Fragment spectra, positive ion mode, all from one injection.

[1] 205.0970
MAJOR (over 25%): m/z 123.081 [C8H11O+ (loss of C3H2N2O)] 146.060 [C9H8NO+ (loss of C2H5NO)] 178.050 188.071 [C11H10NO2+ (loss of NH3)]
MINOR (up to 25%): m/z 81.071 [C6H9+] 84.045 [C4H6NO+] 120.081 [C8H10N+ (loss of C3H3NO2)] 151.075 [C9H11O2+ (loss of C2H2N2)] 187.097 189.075
Which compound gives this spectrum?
Likely Tryptophan, NC(Cc1c[nH]c2ccccc12)C(=O)O (C11H12N2O2, [M+H]+). Class: Indoles and derivatives. Observed at 91 s.
Possible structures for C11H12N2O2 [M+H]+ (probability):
Tryptophan, NC(Cc1c[nH]c2ccccc12)C(=O)O (84%)
none of these (16%)

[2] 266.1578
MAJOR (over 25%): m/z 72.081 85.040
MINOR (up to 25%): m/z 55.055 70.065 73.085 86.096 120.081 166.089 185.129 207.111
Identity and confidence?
[M+H]+ of C14H20N2O3; a weak lead is Valylphenylalanine, CC(C)C(N)C(=O)NC(Cc1ccccc1)C(=O)O or something close to it. What was isolated is the M+1 isotope of that ion. Observed at 108 s.

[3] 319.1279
MAJOR (over 25%): m/z 70.065 [C4H8N+] 72.081 [C4H10N+] 86.097 [C5H12N+] 143.118 159.113 173.129 187.108 [C8H15N2O3+] 238.086 [C15H12NO2+ (loss of CH7NO3)] 258.112 [C15H16NO3+ (loss of CH3NO2)]
MINOR (up to 25%): m/z 222.092 [C15H12NO+ (loss of CH7NO4)]
Best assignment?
Ion formula probably C16H19N2O5+. The call may need more than this one scan. Observed at 104 s.

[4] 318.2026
MAJOR (over 25%): m/z 70.065 [C4H8N+] 72.081 [C4H10N+] 86.097 [C5H12N+] 159.113 [C7H15N2O2+] 173.129 [C8H17N2O2+]
MINOR (up to 25%): m/z 87.055 [C3H7N2O+] 143.118 [C7H15N2O+] 187.108 [C8H15N2O3+] 238.086 258.112
Best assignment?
[M+H]+ of C14H27N3O5; a weak lead is Ser-Val-Leu, CC(C)CC(NC(=O)C(NC(=O)C(N)CO)C(C)C)C(=O)O or something close to it. Observed at 106 s.
Possible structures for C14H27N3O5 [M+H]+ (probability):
Ser-Val-Ile, CCC(C)C(NC(=O)C(NC(=O)C(N)CO)C(C)C)C(=O)O (20%)
Ser-Val-Leu, CC(C)CC(NC(=O)C(NC(=O)C(N)CO)C(C)C)C(=O)O (15%)
Ser-Leu-Val, CC(C)CC(NC(=O)C(N)CO)C(=O)NC(C(=O)O)C(C)C (7%)
none of these (58%)

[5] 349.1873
MAJOR (over 25%): m/z 70.065 [C4H8N+] 86.096 [C5H12N+] 303.181 [C16H23N4O2+ (loss of CH2O2)] 349.187 [precursor]
MINOR (up to 25%): m/z 72.081 [C4H10N+] 84.081 [C5H10N+] 173.129 [C8H17N2O2+] 188.074 288.169 [C16H22N3O2+ (loss of CH3NO2)] 304.188 [C16H24N4O2+•]
Identity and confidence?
Ion formula probably C17H25N4O4+. Another ion of the same compound would help confirm this. Observed at 107 s.

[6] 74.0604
MAJOR (over 25%): m/z 56.050 [C3H6N+ (loss of H2O)] 57.034 [C3H5O+ (loss of NH3)] 74.060 [precursor]
MINOR (up to 25%): m/z 56.965 58.029 [C2H4NO+ (loss of CH4)] 59.522 60.521 68.527 71.030 71.530
Which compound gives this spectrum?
C3H8NO+; most likely C3H7NO as [M+H]+. No structure assigned. Observed at 104 s.
Possible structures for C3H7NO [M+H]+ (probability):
Aminoacetone, CC(=O)CN (27%)
Propanamide, CCC(N)=O (4%)
3-Aminopropanal, NCCC=O (3%)
none of these (66%)

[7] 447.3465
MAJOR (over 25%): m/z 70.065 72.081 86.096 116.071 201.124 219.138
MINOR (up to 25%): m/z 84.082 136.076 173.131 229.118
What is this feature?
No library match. Formula: undetermined. Fragments with one fitting formula: 116.071 C5H10NO2+, 86.096 C5H12N+, 84.082 C5H10N+, 72.081 C4H10N+, 70.065 C4H8N+. Observed at 108 s.

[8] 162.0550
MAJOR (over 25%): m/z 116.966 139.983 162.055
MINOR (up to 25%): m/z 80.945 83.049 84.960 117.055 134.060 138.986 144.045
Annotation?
Ion formula probably C9H8NO2+. Much of the strong signal is not assigned to this ion. Observed at 102 s.

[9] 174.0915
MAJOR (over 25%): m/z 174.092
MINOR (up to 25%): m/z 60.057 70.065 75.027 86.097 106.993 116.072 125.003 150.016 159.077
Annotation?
Ion formula probably C11H12NO+. The call may need more than this one scan. Observed at 92 s.

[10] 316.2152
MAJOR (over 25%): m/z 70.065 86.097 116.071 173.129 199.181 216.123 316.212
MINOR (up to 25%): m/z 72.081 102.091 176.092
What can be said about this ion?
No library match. Formula: undetermined. Fragments with one fitting formula: 116.071 C5H10NO2+, 86.097 C5H12N+, 72.081 C4H10N+, 70.065 C4H8N+. Observed at 93 s.

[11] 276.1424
MAJOR (over 25%): m/z 70.065 [C4H8N+] 72.081 [C4H10N+] 86.096 [C5H12N+] 118.069 165.091 [C10H13O2+] 212.128 [C11H18NO3+ (loss of CH2O2 + H2O)]
MINOR (up to 25%): m/z 76.039 [C2H6NO2+] 129.102 137.096 [C9H13O+] 240.123 [C12H18NO4+ (loss of 2 H2O)]
Which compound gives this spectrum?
Ion formula probably C12H22NO6+. This scan alone may not settle the call. Observed at 108 s.

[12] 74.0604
MAJOR (over 25%): m/z 56.050 [C3H6N+ (loss of H2O)] 57.034 [C3H5O+ (loss of NH3)] 74.060 [precursor]
MINOR (up to 25%): m/z 56.965 58.030 [C2H4NO+ (loss of CH4)] 59.522 60.521 68.527 71.030 71.530
What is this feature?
C3H8NO+; most likely C3H7NO as [M+H]+. No structure assigned. Observed at 93 s.
Possible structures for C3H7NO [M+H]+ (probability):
Aminoacetone, CC(=O)CN (27%)
Propanamide, CCC(N)=O (4%)
3-Aminopropanal, NCCC=O (3%)
none of these (66%)

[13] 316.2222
MAJOR (over 25%): m/z 70.065 [C4H8N+] 72.081 [C4H10N+] 86.097 [C5H12N+] 116.071 [C5H10NO2+] 171.149 [C9H19N2O+] 173.131 199.144 [C10H19N2O2+]
MINOR (up to 25%): m/z 172.153 199.181 [C11H23N2O+] 316.218
Annotation?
[M+H]+ of C15H29N3O4; a weak lead is CC(C)C(N)C(=O)NC(C(=O)NC(C(=O)O)C(C)C)C(C)C or something close to it. Observed at 96 s.
Possible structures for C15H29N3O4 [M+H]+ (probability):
CC(C)C(N)C(=O)NC(C(=O)NC(C(=O)O)C(C)C)C(C)C (69%)
none of these (31%)

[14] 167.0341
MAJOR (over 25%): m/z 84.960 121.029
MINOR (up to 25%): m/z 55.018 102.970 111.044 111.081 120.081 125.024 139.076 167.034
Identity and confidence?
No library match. Formula: undetermined. Mass differences fit C2H2O to 125.024, CH2O2 to 121.029. Fragments with one fitting formula: 55.018 C3H3O+. Observed at 104 s.

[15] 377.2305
MAJOR (over 25%): m/z 70.065 [C4H8N+] 86.097 [C5H12N+] 164.107 [C10H14NO+] 200.128 [C10H18NO3+] 323.196 [C17H27N2O4+ (loss of 3 H2O)]
MINOR (up to 25%): m/z 96.044 [C5H6NO+] 166.123 [C10H16NO+] 215.139 [C10H19N2O3+] 324.199 341.213
Best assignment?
C17H33N2O7+; most likely C17H32N2O7 as [M+H]+. No structure assigned. Observed at 105 s.

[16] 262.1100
MAJOR (over 25%): m/z 109.101 [C8H13+] 116.071 [C5H10NO2+] 120.081 [C8H10N+] 123.117 [C9H15+]
MINOR (up to 25%): m/z 70.065 [C4H8N+] 86.096 [C5H12N+] 104.054 [C4H10NS+] 126.024 206.048 [C7H12NO4S+ (loss of C4H8)] 262.110 [precursor]
Annotation?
Ion formula C11H20NO4S+; adduct and structure open. This scan alone may not settle the call. Observed at 96 s.

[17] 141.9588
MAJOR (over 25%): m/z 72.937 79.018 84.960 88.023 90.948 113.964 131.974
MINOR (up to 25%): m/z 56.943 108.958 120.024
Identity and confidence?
Reads as inorganic or metal-containing ion. Observed at 96 s.

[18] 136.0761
MAJOR (over 25%): m/z 91.054 [C7H7+ (loss of CH3NO)] 114.971 136.077
MINOR (up to 25%): m/z 55.935 81.071 [C6H9+ (loss of C2HNO)] 93.071 [C7H9+ (loss of HNCO)] 94.066 [C6H8N+ (loss of C2H2O)] 95.061 120.046 128.952
Annotation?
Ion formula probably C8H10NO+. May be an in-source fragment. Observed at 101 s.

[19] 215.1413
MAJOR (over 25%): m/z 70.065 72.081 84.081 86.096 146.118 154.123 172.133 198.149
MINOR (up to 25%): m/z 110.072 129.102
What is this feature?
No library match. Formula: undetermined. Fragments with one fitting formula: 72.081 C4H10N+, 70.065 C4H8N+. Observed at 109 s.

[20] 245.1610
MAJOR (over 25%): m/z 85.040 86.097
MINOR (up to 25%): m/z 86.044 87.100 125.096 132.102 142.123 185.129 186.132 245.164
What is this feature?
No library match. Candidate ion formulas, none certain: C10H21N4O3+ (score 0.55, explains 83%). Top candidate: [M+H]+ of C10H20N4O3. Assuming C10H21N4O3+: fragments: 185.129 C9H17N2O2+, 142.123 C8H16NO+, 86.097 C5H12N+, 85.040 C3H5N2O+. Observed at 103 s.

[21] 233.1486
MAJOR (over 25%): m/z 70.065 [C4H8N+] 72.081 [C4H10N+] 74.060 [C3H8NO+] 86.097 [C5H12N+] 110.071
MINOR (up to 25%): m/z 84.082 [C5H10N+] 88.022 146.120 151.077 216.141
Which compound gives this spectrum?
C10H21N2O4+; most likely C10H20N2O4 as [M+H]+. No structure assigned. This scan alone may not settle the call. Observed at 103 s.
Possible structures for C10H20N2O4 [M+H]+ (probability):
Threonylleucine, CC(C)CC(NC(=O)C(N)C(C)O)C(=O)O (13%)
2-[(3-amino-2-hydroxybutanoyl)amino]-4-methylpentanoic acid, CC(C)CC(NC(=O)C(O)C(C)N)C(=O)O (5%)
none of these (82%)

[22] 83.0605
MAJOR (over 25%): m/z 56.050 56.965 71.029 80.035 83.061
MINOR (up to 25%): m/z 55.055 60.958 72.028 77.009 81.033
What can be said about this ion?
Ion formula probably C4H7N2+. The call may need more than this one scan. Much of the strong signal is not assigned to this ion. Observed at 98 s.

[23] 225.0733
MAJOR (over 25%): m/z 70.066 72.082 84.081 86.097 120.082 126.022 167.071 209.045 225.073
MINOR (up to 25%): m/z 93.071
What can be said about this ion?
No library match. Formula: undetermined. Fragments with one fitting formula: 93.071 C7H9+. Observed at 100 s.

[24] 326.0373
MAJOR (over 25%): m/z 233.040 261.035 308.026 [C11H10N5O2S2+ (loss of H2O)] 326.037 [precursor]
MINOR (up to 25%): m/z 232.029 [C9H6N5OS+ (loss of C2H6O2S)] 233.015 [C6H9N4O2S2+ (loss of C5H3NO)] 234.045 246.044 [C10H8N5OS+ (loss of CH4O2S)] 260.023 [C10H6N5O2S+ (loss of CH6OS)] 261.009
What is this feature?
Likely Urothion, CSc1c(C(O)CO)sc2nc3nc(N)[nH]c(=O)c3nc12 (C11H11N5O3S2, [M+H]+). Observed at 94 s.
Possible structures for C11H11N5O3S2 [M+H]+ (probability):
Urothion, CSc1c(C(O)CO)sc2nc3nc(N)[nH]c(=O)c3nc12 (76%)
none of these (24%)

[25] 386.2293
MAJOR (over 25%): m/z 70.065 [C4H8N+] 110.071 [C5H8N3+] 386.229 [precursor]
MINOR (up to 25%): m/z 72.081 [C4H10N+] 86.096 [C5H12N+] 95.060 [C5H7N2+] 156.077 [C6H10N3O2+] 217.118 [C9H17N2O4+] 229.155 [C11H21N2O3+] 340.223 [C17H30N3O4+ (loss of CH2O2)]
Identity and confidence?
Ion formula probably C18H32N3O6+. Observed at 98 s.

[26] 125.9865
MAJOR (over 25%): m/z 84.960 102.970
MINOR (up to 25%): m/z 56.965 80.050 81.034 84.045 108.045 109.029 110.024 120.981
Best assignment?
Probably not a sample metabolite as such: calcium adduct ion, CaC3H4NO2+. Observed at 105 s.

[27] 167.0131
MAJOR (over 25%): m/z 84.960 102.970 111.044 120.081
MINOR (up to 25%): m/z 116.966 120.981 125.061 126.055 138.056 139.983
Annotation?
Reads as inorganic or metal-containing ion. This scan alone may not settle the call. Observed at 92 s.

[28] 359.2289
MAJOR (over 25%): m/z 70.065 [C4H8N+] 72.081 [C4H10N+] 86.096 [C5H12N+] 118.086 [C5H12NO2+] 183.113 [C9H15N2O2+]
MINOR (up to 25%): m/z 84.044 [C4H6NO+] 84.081 [C5H10N+] 132.102 [C6H14NO2+] 196.144 [C10H18N3O+] 197.129 [C10H17N2O2+]
Annotation?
[M+H]+ of C16H30N4O5; a weak lead is Gln-Val-Leu, CC(C)CC(NC(=O)C(NC(=O)C(N)CCC(N)=O)C(C)C)C(=O)O or something close to it. Observed at 108 s.
Possible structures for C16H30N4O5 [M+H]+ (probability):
Gln-Val-Leu, CC(C)CC(NC(=O)C(NC(=O)C(N)CCC(N)=O)C(C)C)C(=O)O (17%)
Gln-Val-Ile, CCC(C)C(NC(=O)C(NC(=O)C(N)CCC(N)=O)C(C)C)C(=O)O (10%)
Gln-Leu-Val, CC(C)CC(NC(=O)C(N)CCC(N)=O)C(=O)NC(C(=O)O)C(C)C (5%)
none of these (68%)

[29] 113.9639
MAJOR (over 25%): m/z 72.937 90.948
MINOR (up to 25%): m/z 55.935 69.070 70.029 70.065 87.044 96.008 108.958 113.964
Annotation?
Probably not a sample metabolite as such: iron adduct ion, FeC2H4NO+. Observed at 99 s.

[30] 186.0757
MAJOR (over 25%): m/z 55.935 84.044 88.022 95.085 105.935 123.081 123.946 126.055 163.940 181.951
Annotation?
Ion formula C8H12NO4+; adduct and structure open. Observed at 98 s.

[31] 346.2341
MAJOR (over 25%): m/z 86.096 [C5H12N+] 199.181 [C11H23N2O+]
MINOR (up to 25%): m/z 70.065 [C4H8N+] 72.081 [C4H10N+] 85.040 [C3H5N2O+] 87.100 171.152 200.187 215.139 [C10H19N2O3+] 227.175 [C12H23N2O2+]
Best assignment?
[M+H]+ of C16H31N3O5; a weak lead is Leu-Leu-Thr, CC(C)CC(N)C(=O)NC(CC(C)C)C(=O)NC(C(=O)O)C(C)O or something close to it. Observed at 95 s.

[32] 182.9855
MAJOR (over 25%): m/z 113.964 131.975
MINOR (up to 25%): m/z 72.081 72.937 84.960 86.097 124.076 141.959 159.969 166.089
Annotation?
Reads as inorganic or metal-containing ion. Observed at 92 s.

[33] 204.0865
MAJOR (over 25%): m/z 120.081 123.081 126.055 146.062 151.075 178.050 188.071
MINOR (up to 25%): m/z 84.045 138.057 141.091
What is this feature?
Ion formula probably C8H14NO5+. Much of the strong signal is not assigned to this ion. Observed at 94 s.

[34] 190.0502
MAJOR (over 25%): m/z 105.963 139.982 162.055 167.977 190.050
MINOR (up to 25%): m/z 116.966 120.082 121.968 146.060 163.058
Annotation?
Ion formula C10H8NO3+; adduct and structure open. This scan alone may not settle the call. Observed at 94 s.

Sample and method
Source: Mus musculus
MS platform: Q-Exactive
Preparation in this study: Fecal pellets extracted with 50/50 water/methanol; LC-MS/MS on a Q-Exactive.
Material: feces
Latitude and longitude as deposited: 32.84 N, 117.26 W
Time: collection 10
Medium: high-fat diet
Extract: 50/50 water/methanol
Setting: In chamber
Dose: 8 weeks
Cage: 1
Treatment: intermittent hypoxia (IHH)
Genotype: LDLR knockout
Study: Mouse Fecal Metabolites
